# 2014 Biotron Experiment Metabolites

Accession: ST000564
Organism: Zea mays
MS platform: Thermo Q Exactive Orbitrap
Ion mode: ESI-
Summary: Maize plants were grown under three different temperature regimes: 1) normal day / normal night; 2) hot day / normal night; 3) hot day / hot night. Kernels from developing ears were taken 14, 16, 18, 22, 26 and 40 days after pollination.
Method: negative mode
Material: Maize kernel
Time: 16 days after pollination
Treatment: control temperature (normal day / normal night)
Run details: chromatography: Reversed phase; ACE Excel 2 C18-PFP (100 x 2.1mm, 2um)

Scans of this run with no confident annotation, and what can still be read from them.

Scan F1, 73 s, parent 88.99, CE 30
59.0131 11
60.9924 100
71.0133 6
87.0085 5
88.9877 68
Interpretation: Unknown.

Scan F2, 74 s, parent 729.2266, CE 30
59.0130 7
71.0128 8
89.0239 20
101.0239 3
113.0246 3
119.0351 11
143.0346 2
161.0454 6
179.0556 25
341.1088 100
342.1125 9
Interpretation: Fragments with one fitting formula: 161.0454 C6H9O5-, 119.0351 C4H7O4-, 89.0239 C3H5O3-. Possible markers: 89.0239 (lactate).

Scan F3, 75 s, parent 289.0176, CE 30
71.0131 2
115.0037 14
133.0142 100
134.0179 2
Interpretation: Fragments with one fitting formula: 115.0037 C4H3O4-.

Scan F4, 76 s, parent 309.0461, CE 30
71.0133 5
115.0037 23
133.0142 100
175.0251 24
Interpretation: Fragments with one fitting formula: 115.0037 C4H3O4-.

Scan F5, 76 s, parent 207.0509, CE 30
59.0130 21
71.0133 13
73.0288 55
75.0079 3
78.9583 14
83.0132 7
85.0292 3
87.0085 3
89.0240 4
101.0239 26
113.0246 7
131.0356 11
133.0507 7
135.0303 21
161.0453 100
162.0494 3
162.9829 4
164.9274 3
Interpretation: Fragments with one fitting formula: 161.0453 C6H9O5-, 133.0507 C5H9O4-, 113.0246 C5H5O3-, 101.0239 C4H5O3-, 83.0132 C4H3O2-, 71.0133 C3H3O2-. Possible markers: 161.0453 (hexose fragment).

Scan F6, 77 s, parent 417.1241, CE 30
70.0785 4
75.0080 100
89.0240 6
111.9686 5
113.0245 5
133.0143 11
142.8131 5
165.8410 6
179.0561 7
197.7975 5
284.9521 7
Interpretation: Fragments with one fitting formula: 113.0245 C5H5O3-, 89.0240 C3H5O3-.

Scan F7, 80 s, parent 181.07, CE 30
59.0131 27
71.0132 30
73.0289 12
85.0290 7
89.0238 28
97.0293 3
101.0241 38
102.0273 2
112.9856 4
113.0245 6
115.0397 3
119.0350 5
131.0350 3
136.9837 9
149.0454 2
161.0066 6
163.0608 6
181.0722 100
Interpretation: Fragments with one fitting formula: 163.0608 C6H11O5-, 119.0350 C4H7O4-, 115.0397 C5H7O3-, 89.0238 C3H5O3-, 73.0289 C3H5O2-. Possible markers: 89.0238 (lactate).

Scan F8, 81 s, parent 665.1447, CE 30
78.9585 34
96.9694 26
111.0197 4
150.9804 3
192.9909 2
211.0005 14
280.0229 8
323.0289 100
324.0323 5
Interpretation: Not annotated.

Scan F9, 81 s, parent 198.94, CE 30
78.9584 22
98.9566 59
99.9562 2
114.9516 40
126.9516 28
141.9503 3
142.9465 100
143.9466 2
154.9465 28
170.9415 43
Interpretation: Reads as inorganic or metal-containing ion. Confidence 0.80.

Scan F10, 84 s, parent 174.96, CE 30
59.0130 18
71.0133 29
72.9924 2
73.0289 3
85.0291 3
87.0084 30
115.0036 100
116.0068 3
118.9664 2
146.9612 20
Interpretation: Unassigned.

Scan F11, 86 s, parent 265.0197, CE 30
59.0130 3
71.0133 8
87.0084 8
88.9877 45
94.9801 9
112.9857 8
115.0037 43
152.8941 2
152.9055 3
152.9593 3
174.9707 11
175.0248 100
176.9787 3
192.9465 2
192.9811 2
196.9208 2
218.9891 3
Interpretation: Fragments with one fitting formula: 115.0037 C4H3O4-, 87.0084 C3H3O3-, 71.0133 C3H3O2-.

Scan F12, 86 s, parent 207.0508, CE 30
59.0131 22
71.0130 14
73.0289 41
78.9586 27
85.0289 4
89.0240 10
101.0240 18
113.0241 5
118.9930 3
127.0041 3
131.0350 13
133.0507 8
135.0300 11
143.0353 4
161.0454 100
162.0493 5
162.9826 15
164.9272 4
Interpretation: Fragments with one fitting formula: 161.0454 C6H9O5-, 133.0507 C5H9O4-, 131.0350 C5H7O4-, 101.0240 C4H5O3-, 89.0240 C3H5O3-, 73.0289 C3H5O2-. Possible markers: 161.0454 (hexose fragment).

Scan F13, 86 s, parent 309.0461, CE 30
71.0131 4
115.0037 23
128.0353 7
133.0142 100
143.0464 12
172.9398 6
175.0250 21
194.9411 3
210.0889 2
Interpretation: Fragments with one fitting formula: 143.0464 C5H7N2O3-, 128.0353 C5H6NO3-, 115.0037 C4H3O4-.

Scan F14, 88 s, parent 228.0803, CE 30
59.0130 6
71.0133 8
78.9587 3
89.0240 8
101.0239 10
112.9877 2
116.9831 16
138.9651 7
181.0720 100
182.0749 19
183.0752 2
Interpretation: Ion formula C7H15O8-; adduct and structure open. The selected precursor is its M+1 isotope peak. Confidence 0.94.

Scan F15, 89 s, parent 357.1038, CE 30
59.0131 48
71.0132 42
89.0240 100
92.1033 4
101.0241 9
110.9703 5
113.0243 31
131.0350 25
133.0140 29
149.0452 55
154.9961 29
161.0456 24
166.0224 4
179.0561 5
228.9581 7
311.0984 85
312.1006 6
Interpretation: Fragments with one fitting formula: 161.0456 C6H9O5-, 149.0452 C5H9O5-, 131.0350 C5H7O4-, 113.0243 C5H5O3-, 101.0241 C4H5O3-, 89.0240 C3H5O3-, 71.0132 C3H3O2-. Possible markers: 161.0456 (hexose fragment), 113.0243 (hexuronic acid or hexose fragment), 89.0240 (lactate).

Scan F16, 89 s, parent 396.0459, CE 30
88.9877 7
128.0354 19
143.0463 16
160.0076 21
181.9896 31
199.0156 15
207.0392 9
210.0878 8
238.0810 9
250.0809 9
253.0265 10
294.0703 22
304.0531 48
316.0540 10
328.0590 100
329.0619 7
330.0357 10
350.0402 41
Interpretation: Fragments with one fitting formula: 143.0463 C5H7N2O3-, 128.0354 C5H6NO3-.

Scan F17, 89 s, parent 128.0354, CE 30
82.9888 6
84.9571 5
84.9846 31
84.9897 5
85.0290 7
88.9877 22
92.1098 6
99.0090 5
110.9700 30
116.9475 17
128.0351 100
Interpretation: Fragments with one fitting formula: 99.0090 C4H3O3-, 85.0290 C4H5O2-.

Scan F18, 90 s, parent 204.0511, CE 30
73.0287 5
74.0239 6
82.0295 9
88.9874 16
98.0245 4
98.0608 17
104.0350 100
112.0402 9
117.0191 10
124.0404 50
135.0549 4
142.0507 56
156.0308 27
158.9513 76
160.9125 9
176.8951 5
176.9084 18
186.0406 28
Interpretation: Fragments with one fitting formula: 142.0507 C6H8NO3-, 124.0404 C6H6NO2-, 117.0191 C4H5O4-, 112.0402 C5H6NO2-, 104.0350 C3H6NO3-, 98.0608 C5H8NO-, 82.0295 C4H4NO-.

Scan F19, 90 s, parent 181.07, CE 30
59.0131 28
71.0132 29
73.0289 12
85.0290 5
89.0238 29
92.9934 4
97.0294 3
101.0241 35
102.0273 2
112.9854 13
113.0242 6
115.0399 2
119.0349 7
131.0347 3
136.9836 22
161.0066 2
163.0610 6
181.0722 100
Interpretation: Fragments with one fitting formula: 163.0610 C6H11O5-, 119.0349 C4H7O4-, 115.0399 C5H7O3-, 89.0238 C3H5O3-, 73.0289 C3H5O2-. Possible markers: 89.0238 (lactate).

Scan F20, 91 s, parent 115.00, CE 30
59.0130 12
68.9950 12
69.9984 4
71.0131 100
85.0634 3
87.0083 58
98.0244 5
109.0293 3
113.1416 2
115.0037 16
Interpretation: No confident match or formula.

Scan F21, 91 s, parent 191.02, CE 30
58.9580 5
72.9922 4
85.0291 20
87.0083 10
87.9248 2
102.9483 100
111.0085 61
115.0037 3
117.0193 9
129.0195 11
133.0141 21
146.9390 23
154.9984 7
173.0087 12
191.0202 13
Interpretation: Fragments with one fitting formula: 173.0087 C6H5O6-, 129.0195 C5H5O4-, 117.0193 C4H5O4-, 111.0085 C5H3O3-, 87.0083 C3H3O3-, 85.0291 C4H5O2-.

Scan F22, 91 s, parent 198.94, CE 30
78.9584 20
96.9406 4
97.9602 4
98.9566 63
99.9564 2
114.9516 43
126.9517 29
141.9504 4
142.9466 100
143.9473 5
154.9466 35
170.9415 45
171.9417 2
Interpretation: Reads as inorganic or metal-containing ion. Confidence 0.80.

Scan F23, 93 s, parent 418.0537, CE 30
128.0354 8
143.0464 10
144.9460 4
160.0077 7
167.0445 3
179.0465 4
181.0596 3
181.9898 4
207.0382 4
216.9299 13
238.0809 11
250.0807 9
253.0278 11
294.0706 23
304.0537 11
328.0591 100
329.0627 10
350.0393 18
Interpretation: Fragments with one fitting formula: 143.0464 C5H7N2O3-, 128.0354 C5H6NO3-.

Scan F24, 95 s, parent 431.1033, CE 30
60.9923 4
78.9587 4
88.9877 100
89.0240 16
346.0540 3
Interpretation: Fragments with one fitting formula: 89.0240 C3H5O3-. Possible markers: 89.0240 (lactate).

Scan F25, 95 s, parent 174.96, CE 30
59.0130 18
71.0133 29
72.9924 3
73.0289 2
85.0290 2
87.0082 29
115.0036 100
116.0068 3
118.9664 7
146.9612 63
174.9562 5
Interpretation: Unknown.
